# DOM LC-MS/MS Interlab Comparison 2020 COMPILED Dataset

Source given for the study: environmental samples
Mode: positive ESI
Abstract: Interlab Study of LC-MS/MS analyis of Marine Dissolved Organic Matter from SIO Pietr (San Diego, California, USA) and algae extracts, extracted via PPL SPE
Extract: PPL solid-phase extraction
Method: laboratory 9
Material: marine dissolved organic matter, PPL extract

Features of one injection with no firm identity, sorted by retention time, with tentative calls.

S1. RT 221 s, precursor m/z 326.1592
strong (>30%): 280.154 326.159 [precursor]
medium (5-30%): 74.024 [C2H4NO2+] 88.040 [C3H6NO2+] 95.086 [C7H11+] 119.086 [C9H11+] 126.055 [C6H8NO2+] 133.101 [C10H13+ loss of C6H11NO6] 152.070 [C8H10NO2+ loss of C8H14O4] 161.096 [C11H13O+ loss of C5H11NO5] 175.111 [C12H15O+ loss of C4H9NO5] 191.106 [C12H15O2+ loss of C4H9NO4] 193.122 [C12H17O2+ loss of C4H7NO4] 202.122 [C13H16NO+ loss of C3H8O5] 203.106 [C13H15O2+ loss of C3H9NO4] 220.133 [C13H18NO2+ loss of C3H6O4] 230.117 248.128 [C14H18NO3+ loss of C2H6O3] 266.138 294.096 294.133 308.112 308.148
weak (<5%): 80.050 [C5H6N+] 133.065 [C9H9O+ loss of C7H15NO5] 147.080 [C10H11O+ loss of C6H13NO5] 155.106 [C9H15O2+ loss of C7H9NO4] 157.101 [C12H13+ loss of C4H11NO6] 165.091 [C10H13O2+ loss of C6H11NO4] 189.091 [C12H13O2+ loss of C4H11NO4] 221.117 [C13H17O3+ loss of C3H7NO3] 234.112 [C13H16NO3+ loss of C3H8O3] 234.148 248.091 276.086 276.123 [C15H18NO4+ loss of CH6O2]
Call: Ion C16H24NO6+, likely [M+H]+ of C16H23NO6; structure open. Class: Carboxylic acids and derivatives.
Structure candidates for C16H23NO6 [M+H]+, most likely first: 8% COC(=O)C(C)C=CC=C(C)C1CNC(C(=O)O)C1CC(=O)O (in silico); 4% CC(=CC=CC(C)(C)C(=O)O)C1CNC(C(=O)O)C1CC(=O)O; 3% COC(=O)C1NCC(C(C)=CC=CC(C)C(=O)O)C1CC(=O)O (in silico); 3% COC(=O)CC1C(C(C)=CC=CC(C)C(=O)O)CNC1C(=O)O (in silico); 82% not listed

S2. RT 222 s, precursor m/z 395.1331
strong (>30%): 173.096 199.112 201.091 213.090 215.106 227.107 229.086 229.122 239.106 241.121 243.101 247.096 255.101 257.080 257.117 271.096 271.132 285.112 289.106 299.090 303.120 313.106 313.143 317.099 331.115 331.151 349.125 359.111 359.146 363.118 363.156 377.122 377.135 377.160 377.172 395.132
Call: Ion C19H23O9+, likely [M+H]+ of C19H22O9; structure open.

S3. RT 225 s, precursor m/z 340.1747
strong (>30%): 88.040 [C3H6NO2+] 280.154 340.175 [precursor]
medium (5-30%): 80.050 [C5H6N+] 95.086 [C7H11+] 102.055 [C4H8NO2+] 161.096 [C11H13O+ loss of C6H13NO5] 175.111 [C12H15O+ loss of C5H11NO5] 202.122 [C13H16NO+ loss of C4H10O5] 203.106 [C13H15O2+ loss of C4H11NO4] 234.149 [C14H20NO2+ loss of C3H6O4] 248.127 262.144 [C15H20NO3+ loss of C2H6O3] 294.169 322.164
weak (<5%): 119.086 [C9H11+] 126.055 [C6H8NO2+] 145.101 [C11H13+ loss of C6H13NO6] 152.071 [C8H10NO2+ loss of C9H16O4] 155.106 [C9H15O2+ loss of C8H11NO4] 157.101 [C12H13+ loss of C5H13NO6] 173.096 [C12H13O+ loss of C5H13NO5] 189.091 [C12H13O2+ loss of C5H13NO4] 191.106 [C12H15O2+ loss of C5H11NO4] 192.101 [C11H14NO2+ loss of C6H12O4] 193.122 [C12H17O2+ loss of C5H9NO4] 212.092 [C10H14NO4+ loss of C7H12O2] 220.133 [C13H18NO2+ loss of C4H8O4] 230.117 234.112 [C13H16NO3+ loss of C4H10O3] 280.118 [C14H18NO5+ loss of C3H8O] 290.102 294.134 [C15H20NO5+ loss of C2H6O] 308.113 308.149 322.128
Call: Ion C17H26NO6+, likely [M+H]+ of C17H25NO6; structure open.

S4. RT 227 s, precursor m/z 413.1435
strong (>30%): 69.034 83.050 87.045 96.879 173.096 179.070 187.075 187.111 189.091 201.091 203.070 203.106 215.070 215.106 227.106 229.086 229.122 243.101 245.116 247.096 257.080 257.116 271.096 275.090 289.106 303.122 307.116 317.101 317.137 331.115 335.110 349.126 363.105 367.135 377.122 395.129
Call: Ion formula C19H25O10+; adduct and structure open. Another ion of the same compound would help confirm this.

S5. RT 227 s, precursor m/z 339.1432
strong (>30%): 159.080 [C11H11O+ loss of C6H12O6] 161.096 [C11H13O+ loss of C6H10O6] 173.096 [C12H13O+ loss of C5H10O6] 177.091 [C11H13O2+ loss of C6H10O5] 187.075 [C12H11O2+ loss of C5H12O5] 187.111 [C13H15O+ loss of C4H8O6] 189.091 [C12H13O2+ loss of C5H10O5] 191.106 [C12H15O2+ loss of C5H8O5] 201.091 [C13H13O2+ loss of C4H10O5] 203.106 [C13H15O2+ loss of C4H8O5] 205.086 [C12H13O3+ loss of C5H10O4] 215.070 215.106 [C14H15O2+ loss of C3H8O5] 219.101 [C13H15O3+ loss of C4H8O4] 229.122 [C15H17O2+ loss of C2H6O5] 233.081 [C13H13O4+ loss of C4H10O3] 233.117 [C14H17O3+ loss of C3H6O4] 243.101 [C15H15O3+ loss of C2H8O4] 247.096 [C14H15O4+ loss of C3H8O3] 247.132 257.117 261.075 [C14H13O5+ loss of C3H10O2] 261.111 262.107 275.127 279.085 279.119 279.135 293.102 [C15H17O6+ loss of C2H6O] 293.137 303.122 307.129 321.095 321.133 321.146 339.140
Call: Ion C17H23O7+, likely [M+H]+ of C17H22O7; structure open.

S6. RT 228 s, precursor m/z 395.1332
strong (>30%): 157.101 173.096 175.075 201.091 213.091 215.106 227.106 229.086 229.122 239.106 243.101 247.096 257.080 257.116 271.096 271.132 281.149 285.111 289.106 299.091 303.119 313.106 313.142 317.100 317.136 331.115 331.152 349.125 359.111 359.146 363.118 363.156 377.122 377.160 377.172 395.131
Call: Ion C19H23O9+, likely [M+H]+ of C19H22O9; structure open.

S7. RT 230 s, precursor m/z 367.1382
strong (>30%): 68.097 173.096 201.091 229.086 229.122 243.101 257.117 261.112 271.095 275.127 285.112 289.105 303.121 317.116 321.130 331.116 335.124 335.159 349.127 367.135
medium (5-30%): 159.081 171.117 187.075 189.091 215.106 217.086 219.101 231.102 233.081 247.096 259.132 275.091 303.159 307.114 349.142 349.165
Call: Ion formula C18H23O8+; adduct and structure open. A better scan would help confirm this.

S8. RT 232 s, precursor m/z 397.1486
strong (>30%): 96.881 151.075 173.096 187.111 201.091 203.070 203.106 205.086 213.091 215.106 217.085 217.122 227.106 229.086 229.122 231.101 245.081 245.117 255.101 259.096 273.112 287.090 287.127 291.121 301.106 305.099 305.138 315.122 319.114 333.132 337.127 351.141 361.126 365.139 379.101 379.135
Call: Ion C19H25O9+, likely [M+H]+ of C19H24O9; structure open.

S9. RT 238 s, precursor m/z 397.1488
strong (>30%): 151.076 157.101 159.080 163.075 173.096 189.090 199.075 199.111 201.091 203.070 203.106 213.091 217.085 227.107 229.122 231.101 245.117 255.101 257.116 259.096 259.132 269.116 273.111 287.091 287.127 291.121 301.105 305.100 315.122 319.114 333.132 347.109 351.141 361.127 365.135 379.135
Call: Ion C19H25O9+, likely [M+H]+ of C19H24O9; structure open.

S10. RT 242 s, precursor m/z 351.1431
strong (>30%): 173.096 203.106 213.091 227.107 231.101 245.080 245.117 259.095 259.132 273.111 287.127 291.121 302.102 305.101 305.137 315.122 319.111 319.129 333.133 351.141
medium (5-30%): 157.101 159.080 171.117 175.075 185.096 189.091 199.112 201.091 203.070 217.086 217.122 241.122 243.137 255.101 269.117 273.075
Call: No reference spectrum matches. No confident formula. Precursor loses H2O to 333.133, 2 H2O to 315.122, CH2O2 + H2O to 287.127, C6H10O5 to 189.091. By mass alone: 173.096 C12H13O+.

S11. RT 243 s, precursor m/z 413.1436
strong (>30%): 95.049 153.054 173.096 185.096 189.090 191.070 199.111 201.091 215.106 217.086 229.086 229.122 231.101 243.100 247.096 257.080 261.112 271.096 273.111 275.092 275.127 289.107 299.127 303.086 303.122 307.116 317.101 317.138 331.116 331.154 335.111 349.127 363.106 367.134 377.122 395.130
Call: Ion C19H25O10+, likely [M+H]+ of C19H24O10; structure open.

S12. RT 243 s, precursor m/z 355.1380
strong (>30%): 109.065 [C7H9O+] 121.065 [C8H9O+] 123.080 [C8H11O+] 147.080 [C10H11O+] 151.075 [C9H11O2+] 161.096 [C11H13O+ loss of C6H10O7] 163.075 [C10H11O2+ loss of C7H12O6] 173.096 [C12H13O+ loss of C5H10O7] 175.075 [C11H11O2+ loss of C6H12O6] 187.111 [C13H15O+ loss of C4H8O7] 189.091 [C12H13O2+ loss of C5H10O6] 191.070 [C11H11O3+ loss of C6H12O5] 191.106 [C12H15O2+ loss of C5H8O6] 203.070 [C12H11O3+ loss of C5H12O5] 203.106 [C13H15O2+ loss of C4H8O6] 205.122 [C13H17O2+ loss of C4H6O6] 215.107 [C14H15O2+ loss of C3H8O6] 217.086 [C13H13O3+ loss of C4H10O5] 217.122 [C14H17O2+ loss of C3H6O6] 231.101 [C14H15O3+ loss of C3H8O5] 235.096 [C13H15O4+ loss of C4H8O4] 245.080 [C14H13O4+ loss of C3H10O4] 245.117 [C15H17O3+ loss of C2H6O5] 249.112 [C14H17O4+ loss of C3H6O4] 259.096 [C15H15O4+ loss of C2H8O4] 263.091 [C14H15O5+ loss of C3H8O3] 263.128 [C15H19O4+ loss of C2H4O4] 273.111 277.106 291.122 295.117 305.101 309.133 319.117 323.129 337.125
Call: Ion C17H23O8+, likely [M+H]+ of C17H22O8; structure open.

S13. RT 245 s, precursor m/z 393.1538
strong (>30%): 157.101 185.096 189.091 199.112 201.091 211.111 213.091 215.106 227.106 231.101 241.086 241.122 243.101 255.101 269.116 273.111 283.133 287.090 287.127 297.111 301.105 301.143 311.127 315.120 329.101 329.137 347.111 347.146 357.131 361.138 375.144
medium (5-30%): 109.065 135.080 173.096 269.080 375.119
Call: Ion C20H25O8+, likely [M+H]+ of C20H24O8; structure open.

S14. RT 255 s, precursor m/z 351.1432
strong (>30%): 157.101 [C12H13+ loss of C6H10O7] 173.096 [C12H13O+ loss of C6H10O6] 185.096 [C13H13O+ loss of C5H10O6] 189.091 [C12H13O2+ loss of C6H10O5] 201.091 [C13H13O2+ loss of C5H10O5] 203.106 [C13H15O2+ loss of C5H8O5] 213.091 [C14H13O2+ loss of C4H10O5] 215.106 [C14H15O2+ loss of C4H8O5] 217.086 [C13H13O3+ loss of C5H10O4] 217.122 [C14H17O2+ loss of C4H6O5] 227.106 [C15H15O2+ loss of C3H8O5] 231.101 [C14H15O3+ loss of C4H8O4] 241.122 245.080 245.117 [C15H17O3+ loss of C3H6O4] 259.096 [C15H15O4+ loss of C3H8O3] 259.133 [C16H19O3+ loss of C2H4O4] 273.111 287.127 291.120 305.101 305.137 315.121 319.130 333.130 351.142 [precursor]
medium (5-30%): 107.086 [C8H11+] 171.117 [C13H15+ loss of C5H8O7] 175.075 [C11H11O2+ loss of C7H12O5] 199.111 [C14H15O+ loss of C4H8O6] 203.070 [C12H11O3+ loss of C6H12O4] 229.122 [C15H17O2+ loss of C3H6O5] 255.101 269.116 291.085 333.170
Call: Best ion formula, uncertain: C18H23O7+.

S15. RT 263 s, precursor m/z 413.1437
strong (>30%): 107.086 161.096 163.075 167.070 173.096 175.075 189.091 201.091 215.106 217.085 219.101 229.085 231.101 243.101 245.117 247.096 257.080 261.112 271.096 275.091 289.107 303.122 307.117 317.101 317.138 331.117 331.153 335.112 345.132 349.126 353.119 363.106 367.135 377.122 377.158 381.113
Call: Ion C19H25O10+, likely [M+H]+ of C19H24O10; structure open.
